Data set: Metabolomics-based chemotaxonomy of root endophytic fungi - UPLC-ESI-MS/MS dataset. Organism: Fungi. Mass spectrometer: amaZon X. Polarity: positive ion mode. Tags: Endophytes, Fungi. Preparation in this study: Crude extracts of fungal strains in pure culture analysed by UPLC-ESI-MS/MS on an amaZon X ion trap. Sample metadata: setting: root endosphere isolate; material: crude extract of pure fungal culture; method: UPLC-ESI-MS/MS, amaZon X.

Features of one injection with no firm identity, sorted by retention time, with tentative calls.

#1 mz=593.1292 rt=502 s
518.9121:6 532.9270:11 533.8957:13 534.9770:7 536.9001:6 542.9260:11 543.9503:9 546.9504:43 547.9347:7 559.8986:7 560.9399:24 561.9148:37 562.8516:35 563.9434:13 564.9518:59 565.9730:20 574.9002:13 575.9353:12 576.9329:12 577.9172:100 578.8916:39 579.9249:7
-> Reads as inorganic or metal-containing ion. Confidence 0.65.

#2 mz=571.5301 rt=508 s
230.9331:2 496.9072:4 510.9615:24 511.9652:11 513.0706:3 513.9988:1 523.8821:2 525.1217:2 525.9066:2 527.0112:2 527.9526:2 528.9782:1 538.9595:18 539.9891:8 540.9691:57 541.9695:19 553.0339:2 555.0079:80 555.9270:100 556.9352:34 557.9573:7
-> Reads as inorganic or metal-containing ion. Confidence 0.65.

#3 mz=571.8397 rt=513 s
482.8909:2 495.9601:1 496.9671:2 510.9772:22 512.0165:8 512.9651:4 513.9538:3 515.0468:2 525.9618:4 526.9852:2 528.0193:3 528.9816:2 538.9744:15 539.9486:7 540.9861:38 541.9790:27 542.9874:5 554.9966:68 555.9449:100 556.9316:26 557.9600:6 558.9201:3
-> Reads as inorganic or metal-containing ion. Confidence 0.65.

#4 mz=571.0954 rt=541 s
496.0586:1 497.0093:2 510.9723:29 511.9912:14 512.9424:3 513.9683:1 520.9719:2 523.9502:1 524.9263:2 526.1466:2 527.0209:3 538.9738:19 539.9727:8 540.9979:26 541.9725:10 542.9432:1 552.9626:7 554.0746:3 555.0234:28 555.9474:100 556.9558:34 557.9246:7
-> Reads as inorganic or metal-containing ion. Confidence 0.65.
